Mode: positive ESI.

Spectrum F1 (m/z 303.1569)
303.157:999 = precursor;268.827:27;235.093:109 = C11H16NaO4+ (C5H8 lost);234.086:114 = C11H15NaO4+•;203.068:34 = C10H12NaO3+ (C6H12O lost);94.061:31;73.994:25
Assignment: Best ion formula, uncertain: C16H24NaO4+. It comes off at 8.6 min.

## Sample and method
Mass spectrometer: Q Exactive
Preparation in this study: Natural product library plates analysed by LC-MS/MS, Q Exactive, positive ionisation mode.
Sample: material: natural product library plate; method: Q Exactive, positive mode
Study: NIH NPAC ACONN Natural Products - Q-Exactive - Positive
